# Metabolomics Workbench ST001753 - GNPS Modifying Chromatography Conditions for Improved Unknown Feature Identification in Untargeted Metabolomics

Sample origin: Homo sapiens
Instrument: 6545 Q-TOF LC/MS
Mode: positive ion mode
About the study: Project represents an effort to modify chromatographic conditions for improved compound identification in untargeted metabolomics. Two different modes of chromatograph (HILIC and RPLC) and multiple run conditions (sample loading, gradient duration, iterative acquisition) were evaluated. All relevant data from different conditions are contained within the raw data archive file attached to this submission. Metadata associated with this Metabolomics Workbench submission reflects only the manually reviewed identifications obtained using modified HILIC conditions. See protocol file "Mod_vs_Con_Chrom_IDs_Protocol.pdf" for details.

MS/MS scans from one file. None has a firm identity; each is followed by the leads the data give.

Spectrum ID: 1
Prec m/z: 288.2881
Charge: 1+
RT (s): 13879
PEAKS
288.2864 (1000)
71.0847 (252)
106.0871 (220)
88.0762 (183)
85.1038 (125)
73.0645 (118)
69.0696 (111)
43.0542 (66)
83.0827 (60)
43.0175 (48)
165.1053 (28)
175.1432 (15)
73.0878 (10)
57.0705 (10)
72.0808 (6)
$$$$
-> Ion formula probably C17H38NO2+.
Assigned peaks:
  43.0175 C2H3O+
  43.0542 C3H7+
  57.0705 C4H9+
  69.0696 C5H9+
  71.0847 C5H11+
  73.0645 C4H9O+
  88.0762 C4H10NO+
  106.0871 C4H12NO2+
  288.2864 C17H38NO2+ precursor

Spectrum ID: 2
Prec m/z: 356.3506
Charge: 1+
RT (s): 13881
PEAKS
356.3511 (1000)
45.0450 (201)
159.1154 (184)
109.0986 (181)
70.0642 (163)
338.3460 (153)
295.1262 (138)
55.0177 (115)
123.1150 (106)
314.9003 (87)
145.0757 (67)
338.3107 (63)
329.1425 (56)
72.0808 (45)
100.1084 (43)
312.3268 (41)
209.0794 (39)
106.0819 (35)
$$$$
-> Ion formula probably C22H46NO2+.

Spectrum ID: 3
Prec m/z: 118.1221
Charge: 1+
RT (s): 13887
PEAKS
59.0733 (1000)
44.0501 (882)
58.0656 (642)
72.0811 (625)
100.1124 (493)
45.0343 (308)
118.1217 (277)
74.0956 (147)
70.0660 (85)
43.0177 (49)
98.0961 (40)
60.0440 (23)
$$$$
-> [M+H]+ of C6H15NO, probably N,N-Diethylethanolamine, CCN(CC)CCO.
Assigned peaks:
  43.0177 C2H3O+ (C4H13N lost)
  44.0501 C2H6N+ (C4H10O lost)
  45.0343 C2H5O+ (C4H11N lost)
  58.0656 C3H8N+ (C3H8O lost)
  70.0660 C4H8N+ (C2H8O lost)
  72.0811 C4H10N+ (C2H6O lost)
  74.0956 C4H12N+ (C2H4O lost)
  100.1124 C6H14N+ (H2O lost)
  118.1217 C6H16NO+ precursor
Possible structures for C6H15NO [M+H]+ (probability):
  N,N-Diethylethanolamine, CCN(CC)CCO: 80%
  not listed: 20%

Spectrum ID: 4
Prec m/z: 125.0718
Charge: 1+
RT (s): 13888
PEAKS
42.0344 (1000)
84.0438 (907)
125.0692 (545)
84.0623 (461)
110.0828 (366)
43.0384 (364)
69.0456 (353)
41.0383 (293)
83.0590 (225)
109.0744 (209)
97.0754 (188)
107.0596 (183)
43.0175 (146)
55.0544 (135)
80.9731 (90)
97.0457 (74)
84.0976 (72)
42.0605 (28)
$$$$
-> Small ions: 69.0456 C3H5N2+, 55.0544 C4H7+, 43.0175 C2H3O+, 42.0344 C2H4N+, 41.0383 C3H5+. Formula: undetermined. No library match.

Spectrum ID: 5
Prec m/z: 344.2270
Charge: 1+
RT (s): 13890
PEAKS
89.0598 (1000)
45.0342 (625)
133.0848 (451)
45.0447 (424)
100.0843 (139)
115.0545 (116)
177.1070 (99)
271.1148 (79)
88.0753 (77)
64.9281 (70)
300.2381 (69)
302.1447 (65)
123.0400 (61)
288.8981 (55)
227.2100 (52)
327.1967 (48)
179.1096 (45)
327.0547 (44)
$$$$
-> [M+NH4]+ of C14H30O8, probably heptaethylene glycol, OCCOCCOCCOCCOCCOCCOCCO. A better scan would help confirm this.
Assigned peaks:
  45.0342 C2H5O+
  89.0598 C4H9O2+ (*CCOCCO)
  115.0545 C9H7+
  133.0848 C6H13O3+ (*CCOCCOCCO)
Possible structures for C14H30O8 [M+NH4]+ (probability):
  heptaethylene glycol, OCCOCCOCCOCCOCCOCCOCCO: 84%
  not listed: 16%

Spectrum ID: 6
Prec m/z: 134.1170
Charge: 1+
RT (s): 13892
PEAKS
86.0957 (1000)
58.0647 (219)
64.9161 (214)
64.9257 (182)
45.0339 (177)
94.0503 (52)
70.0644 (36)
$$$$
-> Likely formula C6H15NO2 ([M+H]+, ion C6H16NO2+).
Assigned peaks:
  45.0339 C2H5O+ (C4H11NO lost)
  58.0647 C3H8N+ (C3H8O2 lost)
  86.0957 C5H12N+ (CH4O2 lost)

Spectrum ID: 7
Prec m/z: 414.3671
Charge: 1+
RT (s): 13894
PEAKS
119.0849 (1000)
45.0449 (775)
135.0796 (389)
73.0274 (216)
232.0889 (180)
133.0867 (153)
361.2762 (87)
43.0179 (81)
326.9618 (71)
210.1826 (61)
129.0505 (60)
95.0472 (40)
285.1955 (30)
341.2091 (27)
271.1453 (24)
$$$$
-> Ranked ion formulas (unconfirmed): C23H48N3O3+, score 0.51. The first would be C23H47N3O3 as [M+H]+. Under C23H48N3O3+: assigned ions: 135.0796 C9H11O+, 119.0849 C9H11+, 73.0274 C3H5O2+, 43.0179 C2H3O+. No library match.

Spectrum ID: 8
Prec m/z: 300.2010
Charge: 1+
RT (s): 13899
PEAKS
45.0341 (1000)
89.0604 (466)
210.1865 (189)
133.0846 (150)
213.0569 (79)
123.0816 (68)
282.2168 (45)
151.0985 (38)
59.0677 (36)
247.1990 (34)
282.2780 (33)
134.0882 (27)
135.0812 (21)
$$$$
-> [M+NH4]+ of C12H26O7, probably Hexaethylene glycol, OCCOCCOCCOCCOCCOCCO.
Assigned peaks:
  45.0341 C2H5O+
  89.0604 C4H9O2+ (*CCOCCO)
  123.0816 C8H11O+
  133.0846 C6H13O3+ (*CCOCCOCCO)
Possible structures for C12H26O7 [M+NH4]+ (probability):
  Hexaethylene glycol, OCCOCCOCCOCCOCCOCCO: 88%
  not listed: 12%

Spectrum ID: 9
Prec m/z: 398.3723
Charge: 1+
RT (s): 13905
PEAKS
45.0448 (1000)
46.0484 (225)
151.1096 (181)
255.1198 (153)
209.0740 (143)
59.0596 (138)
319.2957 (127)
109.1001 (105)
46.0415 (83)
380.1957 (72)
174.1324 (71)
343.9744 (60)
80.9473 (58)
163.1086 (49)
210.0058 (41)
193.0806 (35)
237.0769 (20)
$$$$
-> Small ions: 59.0596 C2H7N2+. Ranked ion formulas (unconfirmed): C23H48N3O2+, score 0.15. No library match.

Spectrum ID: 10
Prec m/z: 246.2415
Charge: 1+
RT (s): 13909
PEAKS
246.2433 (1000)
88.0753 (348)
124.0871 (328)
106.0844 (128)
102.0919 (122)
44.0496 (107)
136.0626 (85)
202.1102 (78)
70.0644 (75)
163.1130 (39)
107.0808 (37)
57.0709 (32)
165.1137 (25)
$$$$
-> The ion is C14H32NO2+.

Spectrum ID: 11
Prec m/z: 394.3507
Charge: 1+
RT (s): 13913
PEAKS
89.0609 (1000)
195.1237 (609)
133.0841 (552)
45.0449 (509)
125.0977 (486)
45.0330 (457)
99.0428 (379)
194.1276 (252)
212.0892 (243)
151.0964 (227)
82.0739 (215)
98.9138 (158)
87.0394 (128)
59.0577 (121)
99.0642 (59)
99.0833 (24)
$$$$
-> Small ions: 89.0609 C4H9O2+, 45.0330 C2H5O+. Formula: undetermined. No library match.

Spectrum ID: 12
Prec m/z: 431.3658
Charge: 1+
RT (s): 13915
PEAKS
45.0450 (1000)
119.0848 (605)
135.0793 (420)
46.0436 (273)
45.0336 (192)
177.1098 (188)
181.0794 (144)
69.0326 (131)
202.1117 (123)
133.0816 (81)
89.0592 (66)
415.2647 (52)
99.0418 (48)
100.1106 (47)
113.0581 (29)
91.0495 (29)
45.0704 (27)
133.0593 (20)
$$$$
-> Small ions: 89.0592 C4H9O2+, 45.0336 C2H5O+. Formula: undetermined. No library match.

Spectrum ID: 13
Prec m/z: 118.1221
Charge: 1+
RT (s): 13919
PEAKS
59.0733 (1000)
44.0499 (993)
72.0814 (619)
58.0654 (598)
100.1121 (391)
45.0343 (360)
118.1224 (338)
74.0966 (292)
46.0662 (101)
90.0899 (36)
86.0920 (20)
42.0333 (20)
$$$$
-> [M+H]+ of C6H15NO, probably N,N-Diethylethanolamine, CCN(CC)CCO. Likely class: Organonitrogen compounds.
Assigned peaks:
  44.0499 C2H6N+ (C4H10O lost)
  45.0343 C2H5O+ (C4H11N lost)
  46.0662 C2H8N+ (C4H8O lost)
  58.0654 C3H8N+ (C3H8O lost)
  72.0814 C4H10N+ (C2H6O lost)
  74.0966 C4H12N+ (C2H4O lost)
  100.1121 C6H14N+ (H2O lost)
  118.1224 C6H16NO+ precursor
Possible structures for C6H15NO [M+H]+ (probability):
  N,N-Diethylethanolamine, CCN(CC)CCO: 80%
  not listed: 20%

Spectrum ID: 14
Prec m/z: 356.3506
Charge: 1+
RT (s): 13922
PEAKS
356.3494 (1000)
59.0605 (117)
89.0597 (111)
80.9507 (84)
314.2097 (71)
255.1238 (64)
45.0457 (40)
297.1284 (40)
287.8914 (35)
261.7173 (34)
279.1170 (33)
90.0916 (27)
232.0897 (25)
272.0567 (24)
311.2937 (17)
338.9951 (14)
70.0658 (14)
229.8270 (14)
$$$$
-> Mass differences fit C2H7N to 311.2937. Small ions: 90.0916 C4H12NO+, 89.0597 C4H9O2+, 70.0658 C4H8N+, 59.0605 C2H7N2+. Formula: undetermined. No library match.

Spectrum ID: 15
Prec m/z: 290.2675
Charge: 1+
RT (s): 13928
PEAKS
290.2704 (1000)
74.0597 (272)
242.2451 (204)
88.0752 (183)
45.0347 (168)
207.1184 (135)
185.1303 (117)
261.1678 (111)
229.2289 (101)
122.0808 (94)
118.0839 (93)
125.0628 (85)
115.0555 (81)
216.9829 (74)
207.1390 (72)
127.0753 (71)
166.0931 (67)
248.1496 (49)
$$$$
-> Ion formula probably C16H36NO3+.
